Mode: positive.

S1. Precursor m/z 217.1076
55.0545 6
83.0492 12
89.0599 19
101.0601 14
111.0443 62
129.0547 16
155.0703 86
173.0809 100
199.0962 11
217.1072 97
[M+H]+ of C10H16O5; a weak lead is Lactone G (AA-DEG), O=C1CCCCC(=O)OCCOCCO1 or something close to it. Estimated probability 0.62. Retention time: 104 s.
Peak assignments: 55.0545 = C4H7+; 83.0492 = C5H7O+; 89.0599 = C4H9O2+; 101.0601 = C5H9O2+; 111.0443 = C6H7O2+; 129.0547 = C6H9O3+; 155.0703 = C8H11O3+; 173.0809 = C8H13O4+; 199.0962 = C10H15O4+; 217.1072 = C10H17O5+ (precursor)
Structure candidates for C10H16O5 [M+H]+, most likely first: Lactone G (AA-DEG), O=C1CCCCC(=O)OCCOCCO1 (0.31); none of these (0.69)

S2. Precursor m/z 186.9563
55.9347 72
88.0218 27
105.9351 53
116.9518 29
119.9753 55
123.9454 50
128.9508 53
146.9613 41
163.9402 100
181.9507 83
Likely inorganic or metal-containing ion. Estimated probability 0.80. Retention time: 107 s.

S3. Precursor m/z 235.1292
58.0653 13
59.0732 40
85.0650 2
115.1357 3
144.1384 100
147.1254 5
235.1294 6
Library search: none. Candidate ion formulas, none certain: C9H19N2O5+ (100% of fragment height). If C9H19N2O5+: assigned ions: 144.1384 C8H18NO+, 58.0653 C3H8N+. Retention time: 108 s.

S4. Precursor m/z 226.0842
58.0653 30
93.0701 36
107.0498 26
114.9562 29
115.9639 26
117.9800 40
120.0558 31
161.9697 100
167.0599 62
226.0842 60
Best ion formula, uncertain: C9H17KNO3+. Another ion of the same compound would help confirm this. Retention time: 109 s.

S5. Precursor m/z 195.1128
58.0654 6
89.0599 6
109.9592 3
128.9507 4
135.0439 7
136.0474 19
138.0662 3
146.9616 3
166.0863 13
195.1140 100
Best ion formula, uncertain: C10H15N2O2+. Another ion of the same compound would help confirm this. Retention time: 111 s.

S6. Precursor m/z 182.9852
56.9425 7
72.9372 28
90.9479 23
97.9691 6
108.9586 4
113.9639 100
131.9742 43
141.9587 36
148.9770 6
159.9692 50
Likely inorganic or metal-containing ion. Estimated probability 0.80. Retention time: 111 s.

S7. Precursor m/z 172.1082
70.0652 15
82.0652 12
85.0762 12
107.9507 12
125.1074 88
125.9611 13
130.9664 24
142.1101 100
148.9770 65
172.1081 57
Best ion formula, uncertain: C7H14N3O2+. Retention time: 118 s.

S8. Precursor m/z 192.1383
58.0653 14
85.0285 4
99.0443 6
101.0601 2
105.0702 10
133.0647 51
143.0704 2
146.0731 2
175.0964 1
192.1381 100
Ion C12H18NO+, likely [M+H]+ of C12H17NO; structure open. Estimated probability 0.79. Retention time: 120 s.
Peak assignments: 58.0653 = C3H8N+; 105.0702 = C8H9+; 133.0647 = C9H9O+; 192.1381 = C12H18NO+ (precursor)
Structure candidates, most likely first: (4-acetylphenyl)methyl-trimethylazanium, CC(=O)c1ccc(C[N+](C)(C)C)cc1 as [M]+ (0.18); 6-MAPDB, CNC(C)Cc1ccc2c(c1)OCC2 as [M+H]+ (0.03); none of these (0.79)

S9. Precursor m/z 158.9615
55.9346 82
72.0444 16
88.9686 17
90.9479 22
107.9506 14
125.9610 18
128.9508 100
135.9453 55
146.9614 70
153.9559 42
Likely inorganic or metal-containing ion. Estimated probability 0.80. Retention time: 120 s.

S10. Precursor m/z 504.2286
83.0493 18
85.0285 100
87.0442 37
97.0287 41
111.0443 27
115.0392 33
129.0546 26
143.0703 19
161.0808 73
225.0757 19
Best ion formula, uncertain: C19H38NO14+. Estimated probability 0.59. Retention time: 127 s.
Peak assignments: 83.0493 = C5H7O+; 85.0285 = C4H5O2+; 87.0442 = C4H7O2+; 97.0287 = C5H5O2+; 111.0443 = C6H7O2+; 115.0392 = C5H7O3+; 129.0546 = C6H9O3+; 143.0703 = C7H11O3+; 161.0808 = C7H13O4+; 225.0757 = C11H13O5+

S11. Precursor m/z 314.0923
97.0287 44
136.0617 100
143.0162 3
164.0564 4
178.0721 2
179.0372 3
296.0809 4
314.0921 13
Ion C11H16N5O4S+, likely [M+H]+ of C11H15N5O4S; structure open. Likely class: 5'-deoxyribonucleosides. Estimated probability 0.99. Retention time: 127 s.
Peak assignments: 97.0287 = C5H5O2+; 136.0617 = C5H6N5+; 164.0564 = C6H6N5O+; 296.0809 = C11H14N5O3S+; 314.0921 = C11H16N5O4S+ (precursor)
Structure candidates for C11H15N5O4S [M+H]+, most likely first: 5'-Deoxy-5'-(methylsulfinyl)adenosine, C[S+]([O-])CC1OC(n2cnc3c(N)ncnc32)C(O)C1O (0.30); none of these (0.70)

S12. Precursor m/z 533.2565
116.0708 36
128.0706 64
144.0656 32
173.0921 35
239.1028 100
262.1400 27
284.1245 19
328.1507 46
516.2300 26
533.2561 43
Ion C21H37N6O10+, likely [M+H]+ of C21H36N6O10; structure open. Estimated probability 0.75. Retention time: 128 s.
Peak assignments: 116.0708 = C5H10NO2+; 128.0706 = C6H10NO2+; 144.0656 = C6H10NO3+; 173.0921 = C7H13N2O3+; 239.1028 = C11H15N2O4+; 262.1400 = C10H20N3O5+; 284.1245 = C12H18N3O5+; 328.1507 = C14H22N3O6+; 516.2300 = C21H34N5O10+; 533.2561 = C21H37N6O10+ (precursor)

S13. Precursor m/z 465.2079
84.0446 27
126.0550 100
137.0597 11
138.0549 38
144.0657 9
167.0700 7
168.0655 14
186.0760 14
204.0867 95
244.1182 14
Ion C19H33N2O11+, likely [M+H]+ of C19H32N2O11; structure open. Estimated probability 0.73. Retention time: 129 s.
Peak assignments: 84.0446 = C4H6NO+; 126.0550 = C6H8NO2+; 137.0597 = C8H9O2+; 138.0549 = C7H8NO2+; 144.0657 = C6H10NO3+; 167.0700 = C9H11O3+; 168.0655 = C8H10NO3+; 186.0760 = C8H12NO4+; 204.0867 = C8H14NO5+; 244.1182 = C11H18NO5+
Structure candidates for C19H32N2O11 [M+H]+, most likely first: CC(=O)CC1OC(CO)C(OC2OC(CO)C(O)C(O)C2NC(C)=O)C(O)C1NC(C)=O (0.48); none of these (0.52)

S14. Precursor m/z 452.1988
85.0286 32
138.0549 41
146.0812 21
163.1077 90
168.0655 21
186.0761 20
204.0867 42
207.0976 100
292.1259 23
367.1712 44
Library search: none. Candidate ion formulas, none certain: C16H30N5O10+ (100% of fragment height). Small ions: 163.1077 C6H15N2O3+, 146.0812 C6H12NO3+, 85.0286 C4H5O2+. Retention time: 129 s.

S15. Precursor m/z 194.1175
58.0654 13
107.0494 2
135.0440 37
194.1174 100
[M]+ of C11H16NO2; a weak lead is (4-carboxyphenyl)methyl-trimethylazanium, C[N+](C)(C)Cc1ccc(C(=O)O)cc1 or something close to it. Estimated probability 0.52. Retention time: 131 s.
Peak assignments: 58.0654 = C3H8N+; 107.0494 = C7H7O+; 135.0440 = C8H7O2+; 194.1174 = C11H16NO2+ (precursor)
Structure candidates for C11H16NO2 [M]+, most likely first: (4-carboxyphenyl)methyl-trimethylazanium, C[N+](C)(C)Cc1ccc(C(=O)O)cc1 (0.35); (3-carboxyphenyl)methyl-trimethylazanium, C[N+](C)(C)Cc1cccc(C(=O)O)c1 (0.06); none of these (0.59)

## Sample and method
Species named by the depositors: Cyanobacteria
Instrument: Q Exactive
Study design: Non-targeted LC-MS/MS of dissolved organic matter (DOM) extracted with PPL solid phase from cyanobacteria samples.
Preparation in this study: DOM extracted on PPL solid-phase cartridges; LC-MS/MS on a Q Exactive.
Material: dissolved organic matter PPL extract
Extract: PPL solid phase extraction
Study: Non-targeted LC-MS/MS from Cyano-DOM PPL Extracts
